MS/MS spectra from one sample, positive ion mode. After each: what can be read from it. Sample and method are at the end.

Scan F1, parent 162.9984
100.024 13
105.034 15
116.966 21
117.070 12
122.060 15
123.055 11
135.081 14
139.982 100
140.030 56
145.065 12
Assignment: Unassigned. Eluted at 4.8 min.

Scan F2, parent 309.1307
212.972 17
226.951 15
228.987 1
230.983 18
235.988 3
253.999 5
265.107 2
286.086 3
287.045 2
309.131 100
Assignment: Ion formula probably C14H22NaO6+. This scan alone may not settle the call. Eluted at 4.8 min.

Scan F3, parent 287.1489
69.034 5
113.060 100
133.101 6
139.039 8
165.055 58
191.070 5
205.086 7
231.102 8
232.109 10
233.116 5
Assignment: Tentatively C=C(C)C(=O)OCCOCCOCCOC(=O)C(=C)C (C14H22O6, [M+H]+). Estimated probability 0.66. Eluted at 4.8 min.
Peaks:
- 69.034 = C4H5O+
- 113.060 = C6H9O2+
- 133.101 = C10H13+
- 139.039 = C7H7O3+
- 191.070 = C11H11O3+
- 205.086 = C12H13O3+
- 233.116 = C14H17O3+
Ranked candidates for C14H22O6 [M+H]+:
- C=C(C)C(=O)OCCOCCOCCOC(=O)C(=C)C 66%
- other 34%

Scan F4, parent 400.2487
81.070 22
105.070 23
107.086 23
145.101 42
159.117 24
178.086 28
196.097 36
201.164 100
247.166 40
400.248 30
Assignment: [M+H]+ of C24H33NO4, probably Altersetin, CC=CC=CC1C=CC2CC(C)CCC2C1(C)C(O)=C1C(=O)NC(C(C)O)C1=O. Estimated probability 0.79. Eluted at 4.8 min.
Peaks:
- 81.070 = C6H9+
- 105.070 = C8H9+
- 107.086 = C8H11+
- 145.101 = C11H13+
- 159.117 = C12H15+
- 178.086 = C10H12NO2+
- 196.097 = C10H14NO3+
- 201.164 = C15H21+
- 400.248 = precursor
Ranked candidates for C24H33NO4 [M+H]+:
- Altersetin, CC=CC=CC1C=CC2CC(C)CCC2C1(C)C(O)=C1C(=O)NC(C(C)O)C1=O 79%
- CC=CC=CC1C=CC2CC(C)CCC2C1(C)C(O)=C1C(=O)C(CO)N(C)C1=O 10%
- other 11%

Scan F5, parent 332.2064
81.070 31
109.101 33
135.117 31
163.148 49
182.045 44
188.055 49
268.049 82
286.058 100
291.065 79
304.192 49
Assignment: Ion formula probably C16H30NO6+. This scan alone may not settle the call. Estimated probability 0.77. Eluted at 4.8 min.
Peaks:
- 81.070 = C6H9+
- 109.101 = C8H13+
- 135.117 = C10H15+
- 163.148 = C12H19+
- 182.045 = C8H8NO4+
- 188.055 = C7H10NO5+

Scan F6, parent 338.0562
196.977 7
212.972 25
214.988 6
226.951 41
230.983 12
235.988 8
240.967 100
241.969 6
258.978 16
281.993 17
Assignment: Reads as inorganic or metal-containing ion. Estimated probability 0.80. Eluted at 4.8 min.

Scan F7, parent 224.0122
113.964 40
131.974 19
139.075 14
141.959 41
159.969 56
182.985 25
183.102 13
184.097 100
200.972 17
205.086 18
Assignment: Probably not a sample metabolite as such: iron adduct ion, FeC7H10N3O2+. Estimated probability 0.90. Eluted at 4.9 min.

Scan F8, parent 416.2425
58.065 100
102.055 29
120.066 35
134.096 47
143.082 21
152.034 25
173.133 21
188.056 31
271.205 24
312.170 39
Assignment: Ion formula probably C24H34NO5+. This scan alone may not settle the call. Estimated probability 0.90. Eluted at 4.9 min.
Peaks:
- 58.065 = C3H8N+
- 102.055 = C4H8NO2+
- 120.066 = C4H10NO3+
- 134.096 = C9H12N+
- 152.034 = C7H6NO3+
- 173.133 = C13H17+
- 188.056 = C7H10NO5+
- 271.205 = C19H27O+

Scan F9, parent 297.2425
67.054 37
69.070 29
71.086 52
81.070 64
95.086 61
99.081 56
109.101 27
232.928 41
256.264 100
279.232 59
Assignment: Ion formula C18H33O3+; adduct and structure open. Estimated probability 1.00. Eluted at 4.9 min.
Peaks:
- 67.054 = C5H7+
- 69.070 = C5H9+
- 71.086 = C5H11+
- 81.070 = C6H9+
- 95.086 = C7H11+
- 99.081 = C6H11O+
- 109.101 = C8H13+
- 279.232 = C18H31O2+

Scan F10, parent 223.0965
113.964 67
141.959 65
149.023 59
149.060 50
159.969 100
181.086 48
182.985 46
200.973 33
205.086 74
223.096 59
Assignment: Ion C12H15O4+, likely [M+H]+ of C12H14O4; structure open. Some main peaks are unassigned, so the spectrum may be mixed. Eluted at 4.9 min.

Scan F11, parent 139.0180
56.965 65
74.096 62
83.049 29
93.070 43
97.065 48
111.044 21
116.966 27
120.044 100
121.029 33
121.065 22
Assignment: Probably not a sample metabolite as such: calcium adduct ion, CaC4H7N2O+. This scan alone may not settle the call. Estimated probability 0.77. Eluted at 4.9 min.

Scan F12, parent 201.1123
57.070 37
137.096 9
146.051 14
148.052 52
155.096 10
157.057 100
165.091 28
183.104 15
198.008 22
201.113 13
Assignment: Ion C10H17O4+, likely [M+H]+ of C10H16O4; structure open. Eluted at 4.9 min.

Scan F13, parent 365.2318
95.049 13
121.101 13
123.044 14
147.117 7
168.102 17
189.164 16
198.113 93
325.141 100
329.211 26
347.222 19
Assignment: Ion C21H33O5+, likely [M+H]+ of C21H32O5; structure open. Some main peaks are unassigned, so the spectrum may be mixed. Eluted at 4.9 min.

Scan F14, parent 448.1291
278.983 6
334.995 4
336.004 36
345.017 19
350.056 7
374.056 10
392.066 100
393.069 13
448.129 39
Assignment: Reads as metal adduct ion. Estimated probability 0.50. Eluted at 4.9 min.

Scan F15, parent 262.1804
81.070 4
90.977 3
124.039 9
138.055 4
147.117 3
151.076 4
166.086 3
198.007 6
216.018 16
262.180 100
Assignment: Ion C16H24NO2+, likely [M+H]+ of C16H23NO2; structure open. This scan alone may not settle the call. Estimated probability 0.90. Eluted at 4.9 min.
Peaks:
- 81.070 = C6H9+
- 124.039 = C6H6NO2+
- 138.055 = C7H8NO2+
- 147.117 = C11H15+
- 151.076 = C9H11O2+
- 166.086 = C9H12NO2+
- 262.180 = precursor

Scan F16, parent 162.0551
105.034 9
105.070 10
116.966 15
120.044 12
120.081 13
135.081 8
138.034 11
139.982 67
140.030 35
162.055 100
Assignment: Ion formula probably C9H8NO2+. Eluted at 5.0 min.

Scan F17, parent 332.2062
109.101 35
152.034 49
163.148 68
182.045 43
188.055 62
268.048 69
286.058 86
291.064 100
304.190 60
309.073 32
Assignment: Ion formula probably C16H30NO6+. This scan alone may not settle the call. Estimated probability 0.82. Eluted at 5.0 min.
Peaks:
- 109.101 = C8H13+
- 152.034 = C7H6NO3+
- 163.148 = C12H19+
- 182.045 = C8H8NO4+
- 188.055 = C7H10NO5+

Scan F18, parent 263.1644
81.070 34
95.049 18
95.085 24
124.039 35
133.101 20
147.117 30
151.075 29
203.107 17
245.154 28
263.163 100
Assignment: Ion formula C16H23O3+; adduct and structure open. Estimated probability 1.00. Eluted at 5.0 min.
Peaks:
- 81.070 = C6H9+
- 95.049 = C6H7O+
- 95.085 = C7H11+
- 133.101 = C10H13+
- 147.117 = C11H15+
- 151.075 = C9H11O2+
- 203.107 = C13H15O2+
- 245.154 = C16H21O2+
- 263.163 = precursor
Ranked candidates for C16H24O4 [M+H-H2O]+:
- CC1CCCC=CC2CC(O)CC2C(O)C=CC(=O)O1 28%
- other 72%

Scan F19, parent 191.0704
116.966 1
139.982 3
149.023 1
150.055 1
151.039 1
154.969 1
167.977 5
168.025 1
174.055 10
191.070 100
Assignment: Ion formula C11H11O3+; adduct and structure open. This scan alone may not settle the call. Eluted at 5.0 min.

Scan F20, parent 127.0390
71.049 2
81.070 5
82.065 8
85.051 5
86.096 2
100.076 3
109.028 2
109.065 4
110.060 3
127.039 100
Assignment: Losses from the precursor: H2O to 109.028. By mass alone: 109.028 C6H5O2+, 71.049 C4H7O+. Eluted at 5.0 min.

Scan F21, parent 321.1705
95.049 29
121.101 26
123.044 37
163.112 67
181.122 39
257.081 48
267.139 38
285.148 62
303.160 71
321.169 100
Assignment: Ion C18H25O5+, likely [M+H]+ of C18H24O5; structure open. Estimated probability 0.85. Eluted at 5.0 min.
Peaks:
- 95.049 = C6H7O+
- 121.101 = C9H13+
- 123.044 = C7H7O2+
- 163.112 = C11H15O+
- 181.122 = C11H17O2+
- 267.139 = C18H19O2+
- 285.148 = C18H21O3+
- 303.160 = C18H23O4+
- 321.169 = precursor

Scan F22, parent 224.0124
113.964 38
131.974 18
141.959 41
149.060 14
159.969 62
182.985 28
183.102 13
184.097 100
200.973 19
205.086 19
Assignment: Probably not a sample metabolite as such: iron adduct ion, FeC7H10N3O2+. Estimated probability 0.90. Eluted at 5.1 min.

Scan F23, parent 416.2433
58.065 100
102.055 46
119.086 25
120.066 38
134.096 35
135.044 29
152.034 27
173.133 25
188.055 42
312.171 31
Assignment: Ion C24H34NO5+, likely [M+H]+ of C24H33NO5; structure open. This scan alone may not settle the call. Estimated probability 0.76. Eluted at 5.1 min.
Peaks:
- 58.065 = C3H8N+
- 102.055 = C4H8NO2+
- 119.086 = C9H11+
- 120.066 = C4H10NO3+
- 134.096 = C9H12N+
- 135.044 = C8H7O2+
- 152.034 = C7H6NO3+
- 173.133 = C13H17+
- 188.055 = C7H10NO5+

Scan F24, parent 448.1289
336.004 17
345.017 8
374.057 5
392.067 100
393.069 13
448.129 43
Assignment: Reads as metal adduct ion. Estimated probability 0.50. Eluted at 5.1 min.

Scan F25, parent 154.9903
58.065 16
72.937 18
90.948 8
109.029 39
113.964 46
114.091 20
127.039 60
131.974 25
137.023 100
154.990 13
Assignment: Probably not a sample metabolite as such: iron adduct ion, FeC4H7N2O+. This scan alone may not settle the call. Estimated probability 0.91. Eluted at 5.1 min.

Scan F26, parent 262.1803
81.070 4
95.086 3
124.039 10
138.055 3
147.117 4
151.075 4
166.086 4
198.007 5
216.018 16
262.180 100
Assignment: Ion C16H24NO2+, likely [M+H]+ of C16H23NO2; structure open. This scan alone may not settle the call. Estimated probability 0.81. Eluted at 5.1 min.
Peaks:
- 81.070 = C6H9+
- 95.086 = C7H11+
- 124.039 = C6H6NO2+
- 138.055 = C7H8NO2+
- 147.117 = C11H15+
- 151.075 = C9H11O2+
- 166.086 = C9H12NO2+
- 262.180 = precursor

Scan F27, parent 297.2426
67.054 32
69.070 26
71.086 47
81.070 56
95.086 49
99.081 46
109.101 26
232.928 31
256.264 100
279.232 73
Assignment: Ion formula C18H33O3+; adduct and structure open. Estimated probability 1.00. Eluted at 5.1 min.
Peaks:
- 67.054 = C5H7+
- 69.070 = C5H9+
- 71.086 = C5H11+
- 81.070 = C6H9+
- 95.086 = C7H11+
- 99.081 = C6H11O+
- 109.101 = C8H13+
- 279.232 = C18H31O2+

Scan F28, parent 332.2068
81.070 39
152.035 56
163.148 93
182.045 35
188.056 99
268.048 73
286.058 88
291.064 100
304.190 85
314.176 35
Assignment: Ion formula probably C16H30NO6+. This scan alone may not settle the call. Estimated probability 0.83. Eluted at 5.2 min.
Peaks:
- 81.070 = C6H9+
- 152.035 = C7H6NO3+
- 163.148 = C12H19+
- 182.045 = C8H8NO4+
- 188.056 = C7H10NO5+

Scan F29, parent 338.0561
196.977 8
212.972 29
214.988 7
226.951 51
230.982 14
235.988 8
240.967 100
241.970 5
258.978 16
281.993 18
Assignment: Reads as inorganic or metal-containing ion. Estimated probability 0.80. Eluted at 5.2 min.

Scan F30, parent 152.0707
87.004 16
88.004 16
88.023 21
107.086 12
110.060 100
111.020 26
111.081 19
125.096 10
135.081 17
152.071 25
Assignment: Ion C8H10NO2+, likely [M+H]+ of C8H9NO2; structure open. Some main peaks are unassigned, so the spectrum may be mixed. Eluted at 5.2 min.

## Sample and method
Source: Alternaria
Mass spectrometer: Q Exactive
Sample: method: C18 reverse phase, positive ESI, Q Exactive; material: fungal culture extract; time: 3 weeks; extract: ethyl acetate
Study: Chemical and Genetic Fungal Diversity
